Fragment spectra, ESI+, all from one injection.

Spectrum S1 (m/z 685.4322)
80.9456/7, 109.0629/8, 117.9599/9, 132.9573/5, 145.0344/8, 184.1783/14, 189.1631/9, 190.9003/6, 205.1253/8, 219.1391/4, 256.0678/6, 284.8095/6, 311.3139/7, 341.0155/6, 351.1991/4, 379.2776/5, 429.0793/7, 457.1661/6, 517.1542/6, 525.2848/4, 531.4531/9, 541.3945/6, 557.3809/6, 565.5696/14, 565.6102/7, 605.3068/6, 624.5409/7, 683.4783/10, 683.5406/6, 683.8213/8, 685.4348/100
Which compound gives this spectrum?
Best ion formula, uncertain: C42H63NaO4P+. This scan alone may not settle the call. It comes off at 576 s.

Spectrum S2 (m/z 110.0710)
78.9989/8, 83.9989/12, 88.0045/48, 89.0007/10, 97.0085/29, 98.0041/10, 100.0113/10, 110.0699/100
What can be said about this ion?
Best ion formula, uncertain: C5H8N3+. This scan alone may not settle the call. It comes off at 585 s.

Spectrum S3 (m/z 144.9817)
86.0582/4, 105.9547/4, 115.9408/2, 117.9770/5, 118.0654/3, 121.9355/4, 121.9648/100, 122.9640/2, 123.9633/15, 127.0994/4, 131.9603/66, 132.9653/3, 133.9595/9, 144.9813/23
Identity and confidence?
Reads as inorganic or metal-containing ion. Confidence 0.80. It comes off at 588 s.

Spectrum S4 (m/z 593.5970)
90.9776/5, 95.9566/2, 153.1441/2, 179.0912/2, 209.1173/2, 215.1083/3, 218.9314/3, 219.0738/2, 282.2884/6, 284.2937/3, 299.3062/2, 305.1237/2, 308.2289/2, 308.3511/3, 309.1385/2, 309.3258/35 [C20H41N2+], 310.2446/3, 310.3103/100 [C20H40NO+], 311.2823/2, 311.3139/18, 313.3162/3, 319.1879/3, 320.2213/2, 327.3365/46 [C20H43N2O+], 328.3412/11, 330.7003/2, 338.3437/3, 356.3398/3, 367.2197/4, 460.7463/3, 477.3237/3, 524.2714/3, 575.6023/3, 591.2769/2, 591.3391/2, 593.5991/36 [C38H77N2O2+ (precursor)]
Which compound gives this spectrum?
Tentatively CCCCCCCCCCCCCCCCCC(=O)NCCNC(=O)CCCCCCCCCCCCCCCCC or a related isomer (C38H76N2O2, [M+H]+). Likely class: Fatty Acyls. This scan alone may not settle the call. Confidence 0.61. It comes off at 588 s.
Candidates for C38H76N2O2 [M+H]+, with the chance of each: CCCCCCCCCCCCCCCCCC(=O)NCCNC(=O)CCCCCCCCCCCCCCCCC, p=61%; something else, p=39%

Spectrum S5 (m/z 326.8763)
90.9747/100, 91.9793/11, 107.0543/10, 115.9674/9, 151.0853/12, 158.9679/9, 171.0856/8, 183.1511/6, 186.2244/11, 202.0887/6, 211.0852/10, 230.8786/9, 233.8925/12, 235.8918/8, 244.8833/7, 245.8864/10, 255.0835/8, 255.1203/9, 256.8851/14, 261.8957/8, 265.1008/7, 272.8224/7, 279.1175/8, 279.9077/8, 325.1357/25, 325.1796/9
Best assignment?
Probably not a sample metabolite as such: salt cluster ion, C2H4O4Cl2F3Na3K+. This scan alone may not settle the call. Confidence 0.95. It comes off at 593 s.

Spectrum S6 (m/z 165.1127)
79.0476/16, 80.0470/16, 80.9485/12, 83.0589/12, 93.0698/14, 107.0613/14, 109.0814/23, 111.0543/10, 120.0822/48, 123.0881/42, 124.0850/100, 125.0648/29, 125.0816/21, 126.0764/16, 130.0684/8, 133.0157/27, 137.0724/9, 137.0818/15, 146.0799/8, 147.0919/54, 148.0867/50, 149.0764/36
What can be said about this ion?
Mass differences fit NH3 to 148.0867, C2H4 to 137.0818. Fragments with one fitting formula: 93.0698 C7H9+. No confident formula. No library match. It comes off at 596 s.

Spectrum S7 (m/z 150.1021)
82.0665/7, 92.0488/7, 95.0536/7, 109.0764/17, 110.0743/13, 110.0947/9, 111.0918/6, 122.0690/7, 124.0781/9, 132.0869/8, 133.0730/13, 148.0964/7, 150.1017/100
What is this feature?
Best ion formula, uncertain: C8H12N3+. It comes off at 596 s.

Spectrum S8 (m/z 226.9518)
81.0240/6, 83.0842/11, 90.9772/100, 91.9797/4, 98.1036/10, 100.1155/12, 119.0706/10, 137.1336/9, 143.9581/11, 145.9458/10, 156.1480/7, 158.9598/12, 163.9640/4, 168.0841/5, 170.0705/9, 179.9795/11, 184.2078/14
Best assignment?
Probably not a sample metabolite as such: salt cluster ion, C3HO4F3Na3+. This scan alone may not settle the call. Confidence 0.94. It comes off at 597 s.

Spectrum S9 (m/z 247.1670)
79.0495/10, 80.9480/8, 124.0867/100 [C6H10N3+ (loss of C6H9N3)], 125.0879/16, 148.0790/7, 148.0923/8, 162.0905/7, 175.1257/12, 189.1157/10, 200.0725/10, 205.1416/6, 214.0964/5, 232.0618/4
Identity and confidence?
Composition C12H19N6+; not identified further. This scan alone may not settle the call. Confidence 0.96. It comes off at 597 s.

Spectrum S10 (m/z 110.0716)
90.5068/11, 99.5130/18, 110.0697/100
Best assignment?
Composition C5H8N3+; not identified further. This scan alone may not settle the call. It comes off at 598 s.

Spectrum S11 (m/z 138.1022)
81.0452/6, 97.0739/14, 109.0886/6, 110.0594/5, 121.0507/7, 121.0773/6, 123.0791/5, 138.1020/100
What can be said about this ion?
Composition C7H12N3+; not identified further. It comes off at 600 s.

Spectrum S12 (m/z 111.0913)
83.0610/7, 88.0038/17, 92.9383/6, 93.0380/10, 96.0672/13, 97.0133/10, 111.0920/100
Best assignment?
Best ion formula, uncertain: C6H11N2+. It comes off at 601 s.

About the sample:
MS platform: maXis
Method: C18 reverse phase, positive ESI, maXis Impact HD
Run type: blank
Data set: HMP cultures full set
